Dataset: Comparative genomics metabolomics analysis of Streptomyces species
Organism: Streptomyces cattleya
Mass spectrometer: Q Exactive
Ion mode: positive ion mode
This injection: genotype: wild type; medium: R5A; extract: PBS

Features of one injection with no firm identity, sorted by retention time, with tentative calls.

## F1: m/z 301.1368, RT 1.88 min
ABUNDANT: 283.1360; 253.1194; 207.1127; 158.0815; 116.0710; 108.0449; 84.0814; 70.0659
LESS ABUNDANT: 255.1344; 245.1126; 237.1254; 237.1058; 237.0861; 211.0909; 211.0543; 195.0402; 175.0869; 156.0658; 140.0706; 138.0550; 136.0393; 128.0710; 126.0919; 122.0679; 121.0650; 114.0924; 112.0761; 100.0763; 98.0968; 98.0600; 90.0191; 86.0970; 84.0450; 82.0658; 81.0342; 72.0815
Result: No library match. Formula: undetermined. By mass alone: 116.0710 C5H10NO2+, 108.0449 C6H6NO+, 84.0814 C5H10N+.

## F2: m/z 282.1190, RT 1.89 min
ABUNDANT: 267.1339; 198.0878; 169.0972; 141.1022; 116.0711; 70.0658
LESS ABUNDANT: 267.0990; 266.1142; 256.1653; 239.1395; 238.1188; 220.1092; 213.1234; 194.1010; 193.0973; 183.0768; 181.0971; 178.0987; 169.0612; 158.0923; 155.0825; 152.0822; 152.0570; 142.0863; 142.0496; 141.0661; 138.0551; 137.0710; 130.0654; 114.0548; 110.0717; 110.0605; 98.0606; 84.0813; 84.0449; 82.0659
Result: Ion formula probably C11H16N5O4+. This scan alone may not settle the call.
Ranked candidates for C11H15N5O4 [M+H]+: 1-Methyladenosine, Cn1cnc2c(ncn2C2OC(CO)C(O)C2O)c1=N 0.11 | something else 0.89

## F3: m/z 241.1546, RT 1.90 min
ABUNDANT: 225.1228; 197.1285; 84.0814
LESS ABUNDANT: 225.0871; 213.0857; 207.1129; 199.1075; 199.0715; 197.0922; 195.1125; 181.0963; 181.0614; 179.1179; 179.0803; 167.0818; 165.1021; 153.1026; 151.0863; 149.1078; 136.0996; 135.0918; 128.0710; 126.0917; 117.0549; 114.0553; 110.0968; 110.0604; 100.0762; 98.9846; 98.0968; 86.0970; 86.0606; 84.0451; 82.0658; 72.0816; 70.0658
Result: Assigned ions: 197.1285 C10H17N2O2+, 179.1179 C10H15N2O+, 114.0553 C5H8NO2+, 84.0814 C5H10N+. Ion formula probably C12H21N2O3+.

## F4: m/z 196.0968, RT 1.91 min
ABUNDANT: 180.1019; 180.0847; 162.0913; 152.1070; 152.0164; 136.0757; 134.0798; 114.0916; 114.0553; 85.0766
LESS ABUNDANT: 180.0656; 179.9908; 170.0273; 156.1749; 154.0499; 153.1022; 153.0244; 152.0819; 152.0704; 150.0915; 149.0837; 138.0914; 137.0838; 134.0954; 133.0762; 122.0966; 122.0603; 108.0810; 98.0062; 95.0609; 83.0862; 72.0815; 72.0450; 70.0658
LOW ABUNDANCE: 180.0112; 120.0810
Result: Fragment formulas: 136.0757 C8H10NO+, 114.0916 C6H12NO+, 114.0553 C5H8NO2+. The ion is C10H14NO3+.

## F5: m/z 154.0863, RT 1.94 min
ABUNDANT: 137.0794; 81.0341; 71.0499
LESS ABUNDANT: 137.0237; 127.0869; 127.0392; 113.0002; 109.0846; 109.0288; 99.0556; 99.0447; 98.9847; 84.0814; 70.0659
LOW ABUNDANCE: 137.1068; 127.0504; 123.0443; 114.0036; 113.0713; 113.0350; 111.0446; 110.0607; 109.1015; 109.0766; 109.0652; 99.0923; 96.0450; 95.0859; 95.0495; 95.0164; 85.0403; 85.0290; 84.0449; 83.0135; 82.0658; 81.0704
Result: Fragments: 109.0288 C6H5O2+, 99.0447 C5H7O2+, 81.0341 C5H5O+, 71.0499 C4H7O+. The ion is C8H12NO2+. Much of the strong signal is not assigned to this ion.

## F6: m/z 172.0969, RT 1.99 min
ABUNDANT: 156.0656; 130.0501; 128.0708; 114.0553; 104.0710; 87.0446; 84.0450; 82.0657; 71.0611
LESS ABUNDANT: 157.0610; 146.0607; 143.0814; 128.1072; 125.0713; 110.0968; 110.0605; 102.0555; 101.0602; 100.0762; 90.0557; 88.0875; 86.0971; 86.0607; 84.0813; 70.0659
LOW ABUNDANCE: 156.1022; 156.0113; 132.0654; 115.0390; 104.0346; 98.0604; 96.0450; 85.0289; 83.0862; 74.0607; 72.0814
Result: Peaks explained: 156.0656 C7H10NO3+, 130.0501 C5H8NO3+, 128.0708 C6H10NO2+, 114.0553 C5H8NO2+, 87.0446 C4H7O2+, 84.0450 C4H6NO+. C8H14NO3+; most likely C8H13NO3 as [M+H]+. No structure assigned.

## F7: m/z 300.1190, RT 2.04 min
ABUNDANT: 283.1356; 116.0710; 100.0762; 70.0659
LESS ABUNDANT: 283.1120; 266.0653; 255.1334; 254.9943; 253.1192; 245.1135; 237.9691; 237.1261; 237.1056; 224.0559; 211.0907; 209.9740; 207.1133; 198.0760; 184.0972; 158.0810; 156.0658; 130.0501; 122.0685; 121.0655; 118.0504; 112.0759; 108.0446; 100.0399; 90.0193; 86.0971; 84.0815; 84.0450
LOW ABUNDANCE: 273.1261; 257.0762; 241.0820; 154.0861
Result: Assigned ions: 116.0710 C5H10NO2+, 100.0762 C5H10NO+, 84.0815 C5H10N+, 70.0659 C4H8N+. Ion formula probably C12H18N3O6+.

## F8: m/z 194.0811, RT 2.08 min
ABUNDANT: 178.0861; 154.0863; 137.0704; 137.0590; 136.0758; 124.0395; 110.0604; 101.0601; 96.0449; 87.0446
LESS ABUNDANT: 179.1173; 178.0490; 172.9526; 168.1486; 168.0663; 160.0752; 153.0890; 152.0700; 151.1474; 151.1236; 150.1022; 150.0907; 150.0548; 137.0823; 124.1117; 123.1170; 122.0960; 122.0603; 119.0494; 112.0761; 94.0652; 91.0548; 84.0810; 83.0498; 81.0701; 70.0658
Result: Fragment formulas: 137.0590 C8H9O2+, 110.0604 C6H8NO+, 101.0601 C5H9O2+, 96.0449 C5H6NO+. C10H12NO3+; most likely C10H11NO3 as [M+H]+. No structure assigned.
Ranked candidates for C10H11NO3 [M+H]+: N1-(2,3-dihydro-1,4-benzodioxin-6-yl)acetamide, CC(=O)Nc1ccc2c(c1)OCCO2 0.07 | 3-(2,6,7-trioxabicyclo[2.2.2]octan-1-yl)pyridine, c1cncc(C23OCC(CO2)CO3)c1 0.03 | something else 0.90

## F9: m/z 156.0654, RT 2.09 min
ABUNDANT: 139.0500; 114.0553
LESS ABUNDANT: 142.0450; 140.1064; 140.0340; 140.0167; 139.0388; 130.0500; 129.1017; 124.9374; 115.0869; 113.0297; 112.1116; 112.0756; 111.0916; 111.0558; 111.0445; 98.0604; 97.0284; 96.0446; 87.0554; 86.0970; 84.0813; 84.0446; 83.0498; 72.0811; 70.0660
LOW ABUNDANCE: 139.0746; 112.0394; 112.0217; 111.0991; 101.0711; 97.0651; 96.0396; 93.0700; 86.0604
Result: Main product ions: 140.0340 C6H6NO3+, 130.0500 C5H8NO3+, 114.0553 C5H8NO2+, 111.0445 C6H7O2+, 98.0604 C5H8NO+, 84.0813 C5H10N+. C7H10NO3+; most likely C7H9NO3 as [M+H]+. No structure assigned.

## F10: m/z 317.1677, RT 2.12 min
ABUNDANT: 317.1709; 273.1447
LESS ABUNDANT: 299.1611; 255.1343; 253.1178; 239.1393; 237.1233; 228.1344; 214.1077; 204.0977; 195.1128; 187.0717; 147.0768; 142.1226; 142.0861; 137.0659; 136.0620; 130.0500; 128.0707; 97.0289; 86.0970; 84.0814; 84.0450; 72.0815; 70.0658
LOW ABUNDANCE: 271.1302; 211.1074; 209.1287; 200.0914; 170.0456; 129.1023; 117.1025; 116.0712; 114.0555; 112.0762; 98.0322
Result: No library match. Formula: undetermined. By mass alone: 86.0970 C5H12N+, 84.0814 C5H10N+, 72.0815 C4H10N+.

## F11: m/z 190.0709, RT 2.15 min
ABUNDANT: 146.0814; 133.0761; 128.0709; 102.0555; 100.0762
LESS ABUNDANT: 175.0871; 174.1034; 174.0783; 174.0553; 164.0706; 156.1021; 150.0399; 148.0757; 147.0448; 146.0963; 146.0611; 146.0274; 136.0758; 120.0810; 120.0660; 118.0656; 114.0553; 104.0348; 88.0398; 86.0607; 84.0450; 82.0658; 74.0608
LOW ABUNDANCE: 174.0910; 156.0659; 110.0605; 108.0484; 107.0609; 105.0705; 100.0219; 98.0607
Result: Main product ions: 146.0814 C6H12NO3+, 100.0762 C5H10NO+. C7H12NO5+; most likely C7H11NO5 as [M+H]+. No structure assigned. Likely class: Carboxylic acids and derivatives.

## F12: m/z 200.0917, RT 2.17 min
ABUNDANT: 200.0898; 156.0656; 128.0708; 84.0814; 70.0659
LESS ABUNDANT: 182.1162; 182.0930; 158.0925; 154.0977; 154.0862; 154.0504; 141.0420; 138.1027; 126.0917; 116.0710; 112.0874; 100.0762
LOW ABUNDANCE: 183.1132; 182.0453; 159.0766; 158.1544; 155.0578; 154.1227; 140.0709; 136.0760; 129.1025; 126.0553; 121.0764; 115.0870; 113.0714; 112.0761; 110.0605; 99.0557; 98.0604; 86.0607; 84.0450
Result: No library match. Formula candidates: C9H14NO4+ (score 0.76, explains 64%). Top candidate: [M+H]+ of C9H13NO4. Assuming C9H14NO4+: peaks explained: 156.0656 C7H10NO3+, 128.0708 C6H10NO2+, 84.0814 C5H10N+, 70.0659 C4H8N+. Precursor loses CH2O2 to 154.0862, C2H2O3 to 126.0917.

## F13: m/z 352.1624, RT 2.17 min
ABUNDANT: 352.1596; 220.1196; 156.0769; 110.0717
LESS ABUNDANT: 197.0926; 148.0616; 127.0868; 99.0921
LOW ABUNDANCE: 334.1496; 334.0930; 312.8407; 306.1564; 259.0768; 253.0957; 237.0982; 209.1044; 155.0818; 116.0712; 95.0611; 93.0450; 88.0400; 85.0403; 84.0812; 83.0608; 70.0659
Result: Fragments: 220.1196 C10H14N5O+, 197.0926 C9H13N2O3+, 156.0769 C6H10N3O2+, 127.0868 C6H11N2O+, 110.0717 C5H8N3+, 99.0921 C5H11N2+. Ion formula probably C15H22N5O5+.

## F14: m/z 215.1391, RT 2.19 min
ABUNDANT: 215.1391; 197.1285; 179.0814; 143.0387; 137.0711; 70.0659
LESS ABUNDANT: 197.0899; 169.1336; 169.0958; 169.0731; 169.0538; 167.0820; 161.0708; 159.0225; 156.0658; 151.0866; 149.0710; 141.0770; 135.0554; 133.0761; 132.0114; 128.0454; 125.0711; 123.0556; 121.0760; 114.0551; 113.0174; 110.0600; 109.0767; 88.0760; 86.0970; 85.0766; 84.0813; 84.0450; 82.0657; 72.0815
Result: Peaks explained: 197.1285 C10H17N2O2+, 137.0711 C7H9N2O+, 70.0659 C4H8N+. C10H19N2O3+; most likely C10H18N2O3 as [M+H]+. No structure assigned.

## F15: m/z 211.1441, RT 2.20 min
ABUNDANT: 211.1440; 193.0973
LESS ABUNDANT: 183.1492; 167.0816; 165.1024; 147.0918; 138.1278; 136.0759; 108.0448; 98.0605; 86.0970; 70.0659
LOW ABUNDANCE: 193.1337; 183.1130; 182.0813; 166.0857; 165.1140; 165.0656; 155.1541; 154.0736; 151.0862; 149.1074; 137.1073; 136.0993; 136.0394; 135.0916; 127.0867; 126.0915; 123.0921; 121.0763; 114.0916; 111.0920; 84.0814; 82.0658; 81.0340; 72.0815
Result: Fragment formulas: 147.0918 C9H11N2+, 98.0605 C5H8NO+, 86.0970 C5H12N+, 70.0659 C4H8N+. The ion is C11H19N2O2+. Likely class: Carboxylic acids and derivatives.

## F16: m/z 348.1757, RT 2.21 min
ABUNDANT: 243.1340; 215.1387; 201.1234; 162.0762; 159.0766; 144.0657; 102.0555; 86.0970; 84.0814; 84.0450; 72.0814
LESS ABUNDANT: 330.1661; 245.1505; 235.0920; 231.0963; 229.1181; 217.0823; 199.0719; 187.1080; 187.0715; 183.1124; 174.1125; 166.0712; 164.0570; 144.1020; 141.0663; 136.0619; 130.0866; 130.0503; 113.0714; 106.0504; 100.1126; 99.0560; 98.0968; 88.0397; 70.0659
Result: C14H26N3O7+; most likely C14H25N3O7 as [M+H]+. No structure assigned. This scan alone may not settle the call.
